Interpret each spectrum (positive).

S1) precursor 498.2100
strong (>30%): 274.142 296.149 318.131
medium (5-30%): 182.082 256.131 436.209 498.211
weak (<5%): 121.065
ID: Tentative formulas, best first: C25H33NNaO8+, score 0.45. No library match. Energy setting: 27.5.

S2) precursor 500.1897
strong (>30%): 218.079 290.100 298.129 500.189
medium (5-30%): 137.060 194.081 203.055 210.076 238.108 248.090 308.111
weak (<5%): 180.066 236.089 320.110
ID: Tentative formulas, best first: C19H35NO12P+, score 0.37; C24H31NNaO9+, score 0.29. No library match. Energy setting: 27.5.

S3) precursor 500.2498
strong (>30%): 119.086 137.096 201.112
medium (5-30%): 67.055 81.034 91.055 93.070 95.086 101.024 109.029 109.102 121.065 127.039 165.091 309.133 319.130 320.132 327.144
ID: Best ion formula, uncertain: C24H38NO10+. Energy setting: 27.5.
Annotated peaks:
  67.055 C5H7+
  81.034 C5H5O+
  91.055 C7H7+
  93.070 C7H9+
  95.086 C7H11+
  101.024 C4H5O3+
  109.029 C6H5O2+
  109.102 C8H13+
  119.086 C9H11+
  121.065 C8H9O+
  127.039 C6H7O3+
  137.096 C9H13O+
  165.091 C10H13O2+
  201.112 C10H17O4+
  309.133 C16H21O6+
  327.144 C16H23O7+

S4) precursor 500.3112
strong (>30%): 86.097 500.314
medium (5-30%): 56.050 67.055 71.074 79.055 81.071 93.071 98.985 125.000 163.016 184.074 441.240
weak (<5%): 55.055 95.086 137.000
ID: Tentatively the lipid LPC 18:3 (C26H48NO7P, [M+H-H2O]+). Energy setting: 27.5.
Annotated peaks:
  55.055 C4H7+
  56.050 C3H6N+
  67.055 C5H7+
  79.055 C6H7+
  81.071 C6H9+
  86.097 C5H12N+
  93.071 C7H9+
  95.086 C7H11+
  98.985 H4O4P+
  125.000 C2H6O4P+
  137.000 C3H6O4P+
  163.016 C5H8O4P+
  184.074 C5H15NO4P+
  441.240 C23H38O6P+ (C3H9N lost)
  500.314 C26H47NO6P+ precursor

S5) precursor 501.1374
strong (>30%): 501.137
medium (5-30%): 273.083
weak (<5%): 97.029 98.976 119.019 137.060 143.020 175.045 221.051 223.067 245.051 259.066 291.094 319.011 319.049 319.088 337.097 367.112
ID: Fragments with one fitting formula: 137.060 C8H9O2+, 97.029 C5H5O2+. No formula scored well. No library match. Energy setting: 27.5.

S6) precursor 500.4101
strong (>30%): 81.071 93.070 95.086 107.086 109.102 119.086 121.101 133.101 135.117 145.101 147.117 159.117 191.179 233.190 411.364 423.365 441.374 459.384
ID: Best ion formula, uncertain: C32H54NO3+. This spectrum alone may not be enough to confirm it. Energy setting: 27.5.
Annotated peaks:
  81.071 C6H9+
  93.070 C7H9+
  95.086 C7H11+
  107.086 C8H11+
  109.102 C8H13+
  119.086 C9H11+
  121.101 C9H13+
  133.101 C10H13+
  135.117 C10H15+
  145.101 C11H13+
  147.117 C11H15+
  159.117 C12H15+
  191.179 C14H23+
  233.190 C16H25O+
  411.364 C29H47O+ (C3H7NO2 lost)
  423.365 C30H47O+ (C2H7NO2 lost)
  441.374 C30H49O2+ (C2H5NO lost)
  459.384 C30H51O3+ (C2H3N lost)

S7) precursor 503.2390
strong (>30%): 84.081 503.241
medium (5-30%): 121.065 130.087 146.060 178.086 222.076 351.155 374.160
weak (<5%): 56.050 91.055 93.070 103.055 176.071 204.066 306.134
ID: Best ion formula, uncertain: C26H35N2O8+. Likely class: Carboxylic acids and derivatives. Energy setting: 27.5.
Annotated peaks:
  56.050 C3H6N+
  84.081 C5H10N+
  91.055 C7H7+
  93.070 C7H9+
  103.055 C8H7+
  121.065 C8H9O+
  130.087 C6H12NO2+
  146.060 C9H8NO+
  176.071 C10H10NO2+
  178.086 C10H12NO2+
  204.066 C11H10NO3+
  222.076 C11H12NO4+
  306.134 C16H20NO5+
  351.155 C17H23N2O6+
  374.160 C20H24NO6+
  503.241 C26H35N2O8+ precursor

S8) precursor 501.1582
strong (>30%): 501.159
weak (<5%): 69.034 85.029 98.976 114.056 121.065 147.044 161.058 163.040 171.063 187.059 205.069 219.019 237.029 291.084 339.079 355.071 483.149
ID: Precursor loses H2O to 483.149. Fragments with one fitting formula: 121.065 C8H9O+, 114.056 C5H8NO2+, 85.029 C4H5O2+. No formula scored well. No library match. Energy setting: 27.5.

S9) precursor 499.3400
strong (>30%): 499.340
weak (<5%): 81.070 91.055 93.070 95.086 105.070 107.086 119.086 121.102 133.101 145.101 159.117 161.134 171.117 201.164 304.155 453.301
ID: Best ion formula, uncertain: C29H48NaO5+. Energy setting: 27.5.
Annotated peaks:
  81.070 C6H9+
  91.055 C7H7+
  93.070 C7H9+
  95.086 C7H11+
  105.070 C8H9+
  107.086 C8H11+
  119.086 C9H11+
  121.102 C9H13+
  133.101 C10H13+
  145.101 C11H13+
  159.117 C12H15+
  161.134 C12H17+
  171.117 C13H15+
  201.164 C15H21+
  499.340 C29H48NaO5+ precursor

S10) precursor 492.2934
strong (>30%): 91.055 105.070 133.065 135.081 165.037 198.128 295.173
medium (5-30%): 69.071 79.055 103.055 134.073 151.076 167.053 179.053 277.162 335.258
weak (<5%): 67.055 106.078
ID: Best ion formula, uncertain: C31H42NO2S+. Energy setting: 27.5.
Annotated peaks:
  67.055 C5H7+
  69.071 C5H9+
  79.055 C6H7+
  91.055 C7H7+
  103.055 C8H7+
  105.070 C8H9+
  133.065 C9H9O+
  134.073 C9H10O+•
  135.081 C9H11O+
  151.076 C9H11O2+
  165.037 C9H9OS+
  167.053 C9H11OS+
  179.053 C10H11OS+
  198.128 C14H16N+
  277.162 C17H25OS+
  295.173 C17H27O2S+

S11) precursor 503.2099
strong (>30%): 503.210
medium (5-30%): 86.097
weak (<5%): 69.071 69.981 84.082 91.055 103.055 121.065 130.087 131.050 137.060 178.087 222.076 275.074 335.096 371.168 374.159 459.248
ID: Precursor loses C5H8O4 to 371.168. Fragments with one fitting formula: 137.060 C8H9O2+, 130.087 C6H12NO2+, 121.065 C8H9O+, 103.055 C8H7+, 91.055 C7H7+, 86.097 C5H12N+, 84.082 C5H10N+, 69.071 C5H9+. Commonly read as 86.097 (leucine or isoleucine immonium), 84.082 (lysine or pipecolate immonium), though other structures fit. No formula scored well. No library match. Energy setting: 27.5.

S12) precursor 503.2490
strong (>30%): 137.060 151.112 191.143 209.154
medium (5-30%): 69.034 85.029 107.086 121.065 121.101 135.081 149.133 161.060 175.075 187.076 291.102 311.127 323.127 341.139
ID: Likely formula C24H38O11 ([M+H]+, ion C24H39O11+). Energy setting: 27.5.
Annotated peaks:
  69.034 C4H5O+
  85.029 C4H5O2+
  107.086 C8H11+
  121.065 C8H9O+
  121.101 C9H13+
  135.081 C9H11O+
  137.060 C8H9O2+
  149.133 C11H17+
  151.112 C10H15O+
  161.060 C10H9O2+
  175.075 C11H11O2+
  187.076 C12H11O2+
  191.143 C13H19O+
  209.154 C13H21O2+

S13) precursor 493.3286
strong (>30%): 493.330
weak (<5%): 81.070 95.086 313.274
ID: Best ion formula, uncertain: C30H46NaO4+. Energy setting: 27.5.
Annotated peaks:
  81.070 C6H9+
  95.086 C7H11+
  313.274 C19H37O3+
  493.330 C30H46NaO4+ precursor

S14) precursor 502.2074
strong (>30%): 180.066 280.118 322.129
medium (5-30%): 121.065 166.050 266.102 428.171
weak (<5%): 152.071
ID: Likely formula C26H31NO9 ([M+H]+, ion C26H32NO9+). Energy setting: 27.5.
Annotated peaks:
  121.065 C8H9O+
  152.071 C8H10NO2+
  166.050 C8H8NO3+
  180.066 C9H10NO3+
  266.102 C13H16NO5+
  280.118 C14H18NO5+
  322.129 C16H20NO6+
  428.171 C23H26NO7+ (C3H6O2 lost)

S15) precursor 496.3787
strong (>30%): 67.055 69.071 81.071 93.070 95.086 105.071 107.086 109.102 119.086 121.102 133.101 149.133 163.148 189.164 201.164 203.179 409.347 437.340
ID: Tentative formulas, best first: C32H50NO3+, score 0.72. Under C32H50NO3+: assigned ions: 409.347 C29H45O+, 203.179 C15H23+, 201.164 C15H21+, 189.164 C14H21+, 163.148 C12H19+, 149.133 C11H17+, 133.101 C10H13+, 121.102 C9H13+, 119.086 C9H11+, 109.102 C8H13+, 107.086 C8H11+, 105.071 C8H9+, 95.086 C7H11+, 93.070 C7H9+, 81.071 C6H9+, 69.071 C5H9+, 67.055 C5H7+. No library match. Energy setting: 27.5.

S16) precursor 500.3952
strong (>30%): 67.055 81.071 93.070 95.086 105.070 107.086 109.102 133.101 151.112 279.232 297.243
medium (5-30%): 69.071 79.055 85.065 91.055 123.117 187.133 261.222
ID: Best ion formula, uncertain: C28H54NO6+. Energy setting: 27.5.
Annotated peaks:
  67.055 C5H7+
  69.071 C5H9+
  79.055 C6H7+
  81.071 C6H9+
  85.065 C5H9O+
  91.055 C7H7+
  93.070 C7H9+
  95.086 C7H11+
  105.070 C8H9+
  107.086 C8H11+
  109.102 C8H13+
  123.117 C9H15+
  133.101 C10H13+
  151.112 C10H15O+
  187.133 C10H19O3+
  261.222 C18H29O+
  279.232 C18H31O2+
  297.243 C18H33O3+

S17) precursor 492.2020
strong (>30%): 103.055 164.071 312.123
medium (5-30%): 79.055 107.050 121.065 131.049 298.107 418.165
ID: Best ion formula, uncertain: C28H30NO7+. Energy setting: 27.5.
Annotated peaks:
  79.055 C6H7+
  103.055 C8H7+
  107.050 C7H7O+
  121.065 C8H9O+
  131.049 C9H7O+
  164.071 C9H10NO2+
  312.123 C18H18NO4+
  418.165 C25H24NO5+ (C3H6O2 lost)

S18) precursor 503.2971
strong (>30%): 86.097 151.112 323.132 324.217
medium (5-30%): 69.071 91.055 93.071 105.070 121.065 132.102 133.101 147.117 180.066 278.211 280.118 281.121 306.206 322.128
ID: Fragments with one fitting formula: 151.112 C10H15O+, 147.117 C11H15+, 133.101 C10H13+, 132.102 C6H14NO2+, 121.065 C8H9O+, 105.070 C8H9+, 93.071 C7H9+, 91.055 C7H7+, 86.097 C5H12N+. Commonly read as 86.097 (leucine or isoleucine immonium), though other structures fit. No formula scored well. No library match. Energy setting: 27.5.

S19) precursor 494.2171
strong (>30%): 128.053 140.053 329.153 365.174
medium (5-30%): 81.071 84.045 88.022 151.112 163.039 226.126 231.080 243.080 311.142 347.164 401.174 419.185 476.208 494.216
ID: Precursor loses H2O to 476.208, C2H5NO2 to 419.185, C5H7NO3 to 365.174. Fragments with one fitting formula: 151.112 C10H15O+, 84.045 C4H6NO+, 81.071 C6H9+. Commonly read as 84.045 (glutamate or glutamine fragment), though other structures fit. Tentative formulas, best first: C20H36N3O9S+, score 0.20. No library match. Energy setting: 27.5.

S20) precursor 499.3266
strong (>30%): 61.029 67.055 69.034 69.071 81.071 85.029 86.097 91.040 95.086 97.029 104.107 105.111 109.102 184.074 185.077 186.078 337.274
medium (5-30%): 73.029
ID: Precursor loses C6H10O5 to 337.274. Fragments with one fitting formula: 109.102 C8H13+, 104.107 C5H14NO+, 97.029 C5H5O2+, 95.086 C7H11+, 91.040 C3H7O3+, 86.097 C5H12N+, 85.029 C4H5O2+, 81.071 C6H9+. Commonly read as 104.107 (choline), though other structures fit. No formula scored well. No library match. Energy setting: 27.5.

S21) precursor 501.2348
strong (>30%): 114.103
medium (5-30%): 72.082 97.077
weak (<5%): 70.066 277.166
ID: Best ion formula, uncertain: C25H33N4O7+. Energy setting: 27.5.
Annotated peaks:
  70.066 C4H8N+
  72.082 C4H10N+
  97.077 C5H9N2+
  114.103 C5H12N3+
  277.166 C14H21N4O2+

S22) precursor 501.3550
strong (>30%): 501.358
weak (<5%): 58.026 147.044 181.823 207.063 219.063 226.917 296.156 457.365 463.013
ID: Precursor loses CO2 to 457.365. Tentative formulas, best first: C27H53N2O2S2+, score 0.32. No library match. Energy setting: 27.5.

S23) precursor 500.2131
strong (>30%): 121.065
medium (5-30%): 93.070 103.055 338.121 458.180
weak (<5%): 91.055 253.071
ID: Likely formula C23H30O11 ([M+NH4]+, ion C23H34NO11+). Energy setting: 27.5.
Annotated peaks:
  91.055 C7H7+
  93.070 C7H9+
  103.055 C8H7+
  121.065 C8H9O+
  253.071 C12H13O6+

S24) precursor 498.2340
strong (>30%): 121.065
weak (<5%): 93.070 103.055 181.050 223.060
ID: Likely formula C24H32O10 ([M+NH4]+, ion C24H36NO10+). Energy setting: 27.5.
Annotated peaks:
  93.070 C7H9+
  103.055 C8H7+
  121.065 C8H9O+
  181.050 C9H9O4+
  223.060 C11H11O5+

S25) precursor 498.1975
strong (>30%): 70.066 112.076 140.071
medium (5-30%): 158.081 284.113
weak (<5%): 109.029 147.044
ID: Best ion formula, uncertain: C23H32NO11+. Energy setting: 27.5.
Annotated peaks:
  70.066 C4H8N+
  109.029 C6H5O2+
  112.076 C6H10NO+
  140.071 C7H10NO2+
  147.044 C9H7O2+
  158.081 C7H12NO3+
  284.113 C13H18NO6+

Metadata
Species named by the depositors: Osmanthus fragrans
Instrument: Q Exactive
Project: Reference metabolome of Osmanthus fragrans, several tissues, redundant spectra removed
